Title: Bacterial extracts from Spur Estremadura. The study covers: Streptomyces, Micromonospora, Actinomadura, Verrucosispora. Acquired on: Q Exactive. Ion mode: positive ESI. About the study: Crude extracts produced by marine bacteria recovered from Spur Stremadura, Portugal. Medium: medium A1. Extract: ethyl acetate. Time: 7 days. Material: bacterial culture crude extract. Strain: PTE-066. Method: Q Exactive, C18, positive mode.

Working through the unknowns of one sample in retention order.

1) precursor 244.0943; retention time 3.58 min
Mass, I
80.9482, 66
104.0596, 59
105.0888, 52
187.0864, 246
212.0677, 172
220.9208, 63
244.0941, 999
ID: Ion formula C12H15NNaO3+; adduct and structure open. Another ion of the same compound would help confirm this.

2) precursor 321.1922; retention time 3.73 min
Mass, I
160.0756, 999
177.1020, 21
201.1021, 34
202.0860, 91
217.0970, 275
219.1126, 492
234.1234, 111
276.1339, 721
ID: Ion formula probably C16H25N4O3+. (p = 0.51).
Annotated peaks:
  160.0756 C10H10NO+
  202.0860 C12H12NO2+
  217.0970 C12H13N2O2+
  219.1126 C12H15N2O2+
  234.1234 C12H16N3O2+ (loss of C4H9NO)
  276.1339 C14H18N3O3+ (loss of C2H7N)

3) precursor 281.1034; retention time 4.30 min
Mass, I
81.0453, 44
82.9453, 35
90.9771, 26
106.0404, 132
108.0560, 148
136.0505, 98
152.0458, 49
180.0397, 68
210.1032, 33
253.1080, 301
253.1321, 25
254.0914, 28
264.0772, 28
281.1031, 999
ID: Tentatively O=c1[nH]c(=Cc2cnc[nH]2)c(=O)[nH]c1=Cc1ccccc1 (C15H12N4O2, [M+H]+). Class: Diazines. (p = 0.54).
Annotated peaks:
  81.0453 C4H5N2+
  106.0404 C5H4N3+
  108.0560 C5H6N3+
  136.0505 C6H6N3O+
  152.0458 C6H6N3O2+
  210.1032 C13H12N3+ (loss of C2HNO2)
  253.1080 C14H13N4O+ (loss of CO)
  254.0914 C14H12N3O2+ (loss of HCN)
  264.0772 C15H10N3O2+ (loss of NH3)
  281.1031 C15H13N4O2+ precursor
Structure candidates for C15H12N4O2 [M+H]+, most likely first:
  54% O=c1[nH]c(=Cc2cnc[nH]2)c(=O)[nH]c1=Cc1ccccc1
  11% O=c1[nH]c(=Cc2ncc[nH]2)c(=O)[nH]c1=Cc1ccccc1
  35% none of these

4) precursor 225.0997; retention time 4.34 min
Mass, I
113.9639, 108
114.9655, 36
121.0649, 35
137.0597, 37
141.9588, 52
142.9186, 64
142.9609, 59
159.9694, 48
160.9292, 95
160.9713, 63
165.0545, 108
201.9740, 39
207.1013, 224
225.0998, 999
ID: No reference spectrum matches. Formula: undetermined. Low-mass fragments fit 121.0649 C8H9O+.

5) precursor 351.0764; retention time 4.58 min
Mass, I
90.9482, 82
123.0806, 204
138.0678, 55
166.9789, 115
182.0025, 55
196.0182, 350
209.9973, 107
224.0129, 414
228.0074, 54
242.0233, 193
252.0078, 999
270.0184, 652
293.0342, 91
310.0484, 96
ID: Reads as iron adduct ion (FeC15H21NO5+). (p = 0.70)

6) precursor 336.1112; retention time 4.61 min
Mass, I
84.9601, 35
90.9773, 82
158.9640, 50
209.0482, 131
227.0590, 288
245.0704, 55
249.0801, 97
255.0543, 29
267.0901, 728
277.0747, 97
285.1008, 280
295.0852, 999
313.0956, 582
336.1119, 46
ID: Likely metal adduct ion. (p = 0.50)

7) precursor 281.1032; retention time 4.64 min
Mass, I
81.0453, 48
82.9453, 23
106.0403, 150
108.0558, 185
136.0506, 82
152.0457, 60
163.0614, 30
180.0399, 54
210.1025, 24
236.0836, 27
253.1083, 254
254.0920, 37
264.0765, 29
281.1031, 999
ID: Tentatively O=c1[nH]c(=Cc2cnc[nH]2)c(=O)[nH]c1=Cc1ccccc1 (C15H12N4O2, [M+H]+). Class: Diazines. (p = 0.54).
Annotated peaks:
  81.0453 C4H5N2+
  106.0403 C5H4N3+
  108.0558 C5H6N3+
  136.0506 C6H6N3O+
  152.0457 C6H6N3O2+
  163.0614 C7H7N4O+
  210.1025 C13H12N3+ (loss of C2HNO2)
  253.1083 C14H13N4O+ (loss of CO)
  254.0920 C14H12N3O2+ (loss of HCN)
  264.0765 C15H10N3O2+ (loss of NH3)
  281.1031 C15H13N4O2+ precursor
Structure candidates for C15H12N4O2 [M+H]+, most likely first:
  54% O=c1[nH]c(=Cc2cnc[nH]2)c(=O)[nH]c1=Cc1ccccc1
  11% O=c1[nH]c(=Cc2ncc[nH]2)c(=O)[nH]c1=Cc1ccccc1
  35% none of these

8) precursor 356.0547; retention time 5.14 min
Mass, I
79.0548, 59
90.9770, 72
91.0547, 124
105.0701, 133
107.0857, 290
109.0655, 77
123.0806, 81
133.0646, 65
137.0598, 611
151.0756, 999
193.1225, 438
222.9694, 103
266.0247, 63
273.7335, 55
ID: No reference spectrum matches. Formula: undetermined. Low-mass fragments fit 123.0806 C8H11O+, 109.0655 C7H9O+, 107.0857 C8H11+, 105.0701 C8H9+, 91.0547 C7H7+, 79.0548 C6H7+.
